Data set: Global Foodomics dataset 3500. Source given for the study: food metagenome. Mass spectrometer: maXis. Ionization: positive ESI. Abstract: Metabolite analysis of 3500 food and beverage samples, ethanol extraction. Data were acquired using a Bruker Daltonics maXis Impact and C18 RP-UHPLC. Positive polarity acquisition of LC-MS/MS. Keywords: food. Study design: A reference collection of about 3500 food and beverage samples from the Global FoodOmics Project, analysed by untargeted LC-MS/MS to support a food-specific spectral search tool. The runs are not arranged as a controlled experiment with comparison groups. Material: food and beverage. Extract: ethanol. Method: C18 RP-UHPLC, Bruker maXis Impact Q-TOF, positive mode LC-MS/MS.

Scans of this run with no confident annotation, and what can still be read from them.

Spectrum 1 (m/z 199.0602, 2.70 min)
{70.066, 7}, {95.049, 13} [C6H7O+], {97.031, 12}
{108.025, 4}, {110.037, 5}, {111.044, 7} [C6H7O2+ (C3H4O3 lost)]
{121.028, 6}, {123.008, 4}, {125.023, 68} [C6H5O3+ (C3H6O2 lost)]
{126.029, 8}, {140.047, 100} [C7H8O3+•], {141.049, 13}
{151.041, 5}, {154.071, 12}, {169.132, 4}
{174.984, 5}, {176.979, 11}, {181.051, 12} [C9H9O4+ (H2O lost)]
Annotation: Likely Syringic acid, COc1cc(C(=O)O)cc(OC)c1O or a close isomer (C9H10O5, [M+H]+). Class: Benzene and substituted derivatives. (p = 0.72).
Ranked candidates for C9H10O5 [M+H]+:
- Syringic acid, COc1cc(C(=O)O)cc(OC)c1O (36%)
- other (64%)

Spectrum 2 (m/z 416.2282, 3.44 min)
{102.093, 5}, {115.040, 9} [C5H7O3+], {123.118, 23} [C9H15+]
{129.018, 5} [C5H5O4+], {145.050, 33} [C6H9O4+], {146.055, 5}
{159.065, 12} [C7H11O4+], {191.022, 7}, {202.108, 100} [C9H16NO4+]
{203.113, 12}, {216.123, 44} [C10H18NO4+], {228.123, 8} [C11H18NO4+]
{416.228, 11} [precursor]
Annotation: Likely formula C20H33NO8 ([M+H]+, ion C20H34NO8+). This scan alone may not settle the call. (p = 0.89)

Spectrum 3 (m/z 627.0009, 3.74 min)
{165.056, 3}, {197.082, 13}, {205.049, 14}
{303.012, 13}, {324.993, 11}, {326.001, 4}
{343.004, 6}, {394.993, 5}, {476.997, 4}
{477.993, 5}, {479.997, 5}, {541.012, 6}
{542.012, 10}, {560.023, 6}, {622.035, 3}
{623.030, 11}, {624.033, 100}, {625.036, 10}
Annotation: The ion is C28H12NaO16+. This ion alone may not settle the call. Much of the strong signal is not assigned to this ion.

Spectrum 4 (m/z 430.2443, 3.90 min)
{99.047, 5}, {102.091, 6} [C5H12NO+], {115.039, 14} [C5H7O3+ (*C(=O)CCC(=O)OC)]
{123.118, 16} [C9H15+], {159.067, 28}, {160.072, 5}
{167.071, 4} [C9H11O3+], {216.124, 100} [C10H18NO4+], {217.126, 14}
{242.141, 6} [C12H20NO4+], {430.247, 9} [precursor]
Annotation: Likely COC(=O)CCC(=O)OCCN1C(C)(C)CC(OC(=O)CCC(=O)OC)CC1(C)C (C21H35NO8, [M+H]+). Class: Carboxylic acids and derivatives. (p = 0.78).
Ranked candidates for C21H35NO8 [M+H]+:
- COC(=O)CCC(=O)OCCN1C(C)(C)CC(OC(=O)CCC(=O)OC)CC1(C)C (78%)
- other (22%)

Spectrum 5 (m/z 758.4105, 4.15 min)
{171.113, 5} [C8H15N2O2+], {199.107, 7}, {217.135, 15}
{227.103, 26}, {245.128, 17} [C14H17N2O2+], {247.132, 4}
{268.164, 8}, {316.165, 4}, {326.175, 4}
{344.182, 100}, {345.184, 17}, {387.241, 5}
{415.232, 5}, {471.225, 4}, {491.246, 6}
{588.301, 36}, {589.310, 12} [C31H45N2O9+], {758.405, 8} [precursor]
Annotation: Likely formula C37H55N7O10 ([M+H]+, ion C37H56N7O10+). Class: Carboxylic acids and derivatives. (p = 0.88).
Ranked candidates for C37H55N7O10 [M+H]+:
- CC(NC(=O)C(N)C(C)C)C(=O)N1CCCC1C(=O)NC(Cc1ccccc1)C(=O)N1CCCC1C(=O)NC(CCC(=O)O)C(=O)NC(C(=O)O)C(C)C (in silico) (22%)
- other (78%)

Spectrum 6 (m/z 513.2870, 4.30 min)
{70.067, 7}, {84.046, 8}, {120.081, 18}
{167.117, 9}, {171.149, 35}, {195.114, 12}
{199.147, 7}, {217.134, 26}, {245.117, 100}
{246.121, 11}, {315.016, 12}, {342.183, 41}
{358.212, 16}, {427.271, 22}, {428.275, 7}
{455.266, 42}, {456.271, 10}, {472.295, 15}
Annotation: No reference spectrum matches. Formula: undetermined. Low-mass fragments fit 120.081 C8H10N+. Possible markers: 120.081 (phenylalanine immonium).

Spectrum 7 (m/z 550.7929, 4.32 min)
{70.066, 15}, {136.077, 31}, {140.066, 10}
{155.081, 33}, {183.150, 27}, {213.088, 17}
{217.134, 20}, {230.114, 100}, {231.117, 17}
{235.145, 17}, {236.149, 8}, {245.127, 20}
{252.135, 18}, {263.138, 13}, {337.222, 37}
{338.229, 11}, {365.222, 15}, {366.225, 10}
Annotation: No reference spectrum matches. Formula: undetermined. Low-mass fragments fit 70.066 C4H8N+. Possible markers: 70.066 (proline immonium).

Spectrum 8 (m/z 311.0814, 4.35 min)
{92.051, 8}, {108.045, 35} [C6H6NO+], {141.054, 4}
{154.061, 12} [C6H8N3O2+ (*Nc1cc(OC)nc(OC)n1)], {155.069, 7}, {156.012, 36} [C6H6NO2S+ (*S(=O)(=O)c1ccc(N)cc1)]
{156.077, 100} [C6H10N3O2+ (*Nc1cc(OC)nc(OC)n1)], {157.079, 6}, {173.059, 7}
{218.023, 8} [C6H8N3O4S+ (*S(=O)(=O)Nc1cc(OC)nc(OC)n1)], {230.079, 4}, {245.104, 10} [C12H13N4O2+ (H2O2S lost)]
{311.081, 19} [precursor]
Annotation: Likely Sulfadimethoxine, COc1cc(NS(=O)(=O)c2ccc(N)cc2)nc(OC)n1 (C12H14N4O4S, [M+H]+). Class: Benzene and substituted derivatives. (p = 0.79).
Ranked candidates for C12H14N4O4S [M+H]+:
- Sulfadimethoxine, COc1cc(NS(=O)(=O)c2ccc(N)cc2)nc(OC)n1 (79%)
- sulphamoprine, COc1cc(OC)nc(NS(=O)(=O)c2ccc(N)cc2)n1 (9%)
- Sulfadoxine, COc1ncnc(NS(=O)(=O)c2ccc(N)cc2)c1OC (5%)
- other (7%)

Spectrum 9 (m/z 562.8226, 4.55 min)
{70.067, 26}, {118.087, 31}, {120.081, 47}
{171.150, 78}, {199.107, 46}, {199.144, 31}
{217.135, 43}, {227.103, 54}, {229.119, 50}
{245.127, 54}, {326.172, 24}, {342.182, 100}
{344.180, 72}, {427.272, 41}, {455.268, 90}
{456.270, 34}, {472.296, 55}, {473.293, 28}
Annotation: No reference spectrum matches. Formula: undetermined. Low-mass fragments fit 171.150 C9H19N2O+, 120.081 C8H10N+, 118.087 C5H12NO2+. Possible markers: 120.081 (phenylalanine immonium).

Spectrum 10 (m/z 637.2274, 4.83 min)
{167.070, 5}, {425.119, 7} [C21H22NaO8+], {425.213, 7}
{440.149, 34} [C24H24O8+•], {441.151, 14}, {459.157, 6}
{635.212, 16}, {637.227, 100} [precursor]
Annotation: [M+Na]+ of C32H38O12; a weak lead is buddlenol C, COc1cc(C(O)C(CO)Oc2c(OC)cc(C3OCC4C(c5cc(OC)c(O)c(OC)c5)OCC34)cc2OC)ccc1O or something close to it. Class: Furanoid lignans. (p = 0.51).
Ranked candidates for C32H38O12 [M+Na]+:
- buddlenol C, COc1cc(C(O)C(CO)Oc2c(OC)cc(C3OCC4C(c5cc(OC)c(O)c(OC)c5)OCC34)cc2OC)ccc1O (19%)
- COc1cc(C2OCC3C(c4cc(OC)c(OC(CO)C(O)c5cccc(O)c5OC)c(OC)c4)OCC23)cc(OC)c1O (3%)
- other (78%)

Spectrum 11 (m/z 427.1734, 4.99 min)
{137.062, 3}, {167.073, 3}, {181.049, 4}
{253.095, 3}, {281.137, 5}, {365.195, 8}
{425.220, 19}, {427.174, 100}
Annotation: The ion is C22H28NaO7+. This ion alone may not settle the call.

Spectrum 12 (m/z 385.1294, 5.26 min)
{142.029, 6}, {144.059, 3}, {147.046, 3}
{160.051, 7}, {171.043, 4}, {175.073, 4}
{181.051, 100} [C9H9O4+], {182.054, 10}, {198.031, 17}
{216.041, 24} [C12H8O4+•], {217.050, 4}, {231.065, 100} [C13H11O4+]
{232.068, 16}, {313.111, 5}, {341.101, 6} [C19H17O6+ (C2H4O lost)]
{385.126, 5} [precursor]
Annotation: Likely formula C21H20O7 ([M+H]+, ion C21H21O7+). (p = 0.83)

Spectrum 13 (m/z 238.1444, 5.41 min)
{109.067, 9}, {119.086, 6} [C9H11+], {136.113, 32} [C9H14N+]
{137.094, 8}, {148.077, 9} [C9H10NO+ (C4H10O2 lost)], {150.129, 5}
{162.095, 5}, {178.123, 100} [C11H16NO+ (C2H4O2 lost)], {179.129, 14}
{238.144, 6} [precursor]
Annotation: Likely formula C13H19NO3 ([M+H]+, ion C13H20NO3+). (p = 0.86)

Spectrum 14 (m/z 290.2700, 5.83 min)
{88.076, 19} [C4H10NO+], {118.088, 9}, {242.249, 100} [C15H32NO+ (CH4O2 lost)]
{243.250, 19}, {272.263, 3}, {290.271, 37} [precursor]
Annotation: Ion formula probably C16H36NO3+. (p = 0.50).
Ranked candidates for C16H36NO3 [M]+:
- dodecyl-hydroxy-bis(2-hydroxyethyl)azanium, CCCCCCCCCCCC[N+](O)(CCO)CCO (43%)
- other (57%)

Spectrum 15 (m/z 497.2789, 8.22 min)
{441.216, 28} [C24H35NaO4P+ (C4H8 lost)], {442.220, 6}, {497.278, 100} [precursor]
Annotation: [M+Na]+ of C28H43O4P; best candidate, uncertain: bis(2,4-ditert-butylphenyl) hydrogen phosphate, CC(C)(C)c1ccc(OP(=O)(O)Oc2ccc(C(C)(C)C)cc2C(C)(C)C)c(C(C)(C)C)c1. Class: Organic phosphoric acids and derivatives. This ion alone may not settle the call. (p = 0.54)

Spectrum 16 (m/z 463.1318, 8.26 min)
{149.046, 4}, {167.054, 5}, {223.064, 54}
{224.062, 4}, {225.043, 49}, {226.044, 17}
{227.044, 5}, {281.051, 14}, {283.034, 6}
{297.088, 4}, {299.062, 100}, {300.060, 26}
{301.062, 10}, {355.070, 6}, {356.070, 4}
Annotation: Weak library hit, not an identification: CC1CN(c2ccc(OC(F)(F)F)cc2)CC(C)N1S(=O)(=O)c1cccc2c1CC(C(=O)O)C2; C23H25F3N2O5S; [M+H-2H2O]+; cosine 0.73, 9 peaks. Formula: undetermined.

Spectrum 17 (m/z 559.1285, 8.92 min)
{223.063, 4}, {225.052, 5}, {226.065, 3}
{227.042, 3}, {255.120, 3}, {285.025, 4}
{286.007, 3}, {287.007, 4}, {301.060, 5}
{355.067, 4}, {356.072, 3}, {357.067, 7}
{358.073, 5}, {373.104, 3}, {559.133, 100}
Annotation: Likely siloxane background ion. This scan alone may not settle the call. (p = 0.87)

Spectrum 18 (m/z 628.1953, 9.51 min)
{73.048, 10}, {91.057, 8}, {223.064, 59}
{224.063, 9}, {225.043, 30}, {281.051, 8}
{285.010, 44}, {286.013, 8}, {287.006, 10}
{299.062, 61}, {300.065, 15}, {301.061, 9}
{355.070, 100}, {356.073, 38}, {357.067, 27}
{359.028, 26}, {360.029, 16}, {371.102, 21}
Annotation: Likely siloxane background ion. (p = 0.95)

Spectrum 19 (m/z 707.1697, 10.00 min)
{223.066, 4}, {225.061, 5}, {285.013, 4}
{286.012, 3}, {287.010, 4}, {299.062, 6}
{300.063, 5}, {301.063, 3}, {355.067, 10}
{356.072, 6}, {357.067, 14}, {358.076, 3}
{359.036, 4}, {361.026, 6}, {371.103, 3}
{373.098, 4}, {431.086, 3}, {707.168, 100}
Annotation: Likely siloxane background ion. This scan alone may not settle the call. (p = 0.93)

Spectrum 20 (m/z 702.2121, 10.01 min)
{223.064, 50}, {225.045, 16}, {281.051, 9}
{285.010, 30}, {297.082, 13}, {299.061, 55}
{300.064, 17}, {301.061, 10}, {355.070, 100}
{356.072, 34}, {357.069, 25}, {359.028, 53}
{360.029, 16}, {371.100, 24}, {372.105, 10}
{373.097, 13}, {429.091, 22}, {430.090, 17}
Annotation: Likely siloxane background ion. (p = 0.95)

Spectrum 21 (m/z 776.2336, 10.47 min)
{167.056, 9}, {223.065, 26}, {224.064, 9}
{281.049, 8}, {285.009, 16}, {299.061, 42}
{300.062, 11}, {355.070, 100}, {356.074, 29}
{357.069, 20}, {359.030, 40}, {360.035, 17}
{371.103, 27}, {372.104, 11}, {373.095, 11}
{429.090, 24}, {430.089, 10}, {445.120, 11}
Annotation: Likely siloxane background ion. (p = 0.95)

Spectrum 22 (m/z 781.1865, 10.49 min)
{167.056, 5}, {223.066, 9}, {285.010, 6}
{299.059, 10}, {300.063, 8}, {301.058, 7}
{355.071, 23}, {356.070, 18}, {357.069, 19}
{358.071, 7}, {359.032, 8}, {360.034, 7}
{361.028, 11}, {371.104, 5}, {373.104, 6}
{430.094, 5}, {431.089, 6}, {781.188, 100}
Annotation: Likely siloxane background ion. This scan alone may not settle the call. (p = 0.93)

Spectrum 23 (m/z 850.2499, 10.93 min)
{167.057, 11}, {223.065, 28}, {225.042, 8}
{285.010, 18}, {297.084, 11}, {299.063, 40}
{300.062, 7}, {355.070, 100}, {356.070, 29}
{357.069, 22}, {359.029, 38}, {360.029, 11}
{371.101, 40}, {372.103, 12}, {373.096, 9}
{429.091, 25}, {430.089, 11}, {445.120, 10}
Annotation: Likely siloxane background ion. (p = 0.95)

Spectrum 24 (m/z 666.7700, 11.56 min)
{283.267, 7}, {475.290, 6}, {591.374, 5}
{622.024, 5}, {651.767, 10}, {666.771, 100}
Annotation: Likely inorganic or metal-containing ion. This scan alone may not settle the call. (p = 0.59)

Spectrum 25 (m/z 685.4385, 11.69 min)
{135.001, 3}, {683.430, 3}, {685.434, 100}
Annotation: The ion is C42H63NaO4P+. This ion alone may not settle the call.
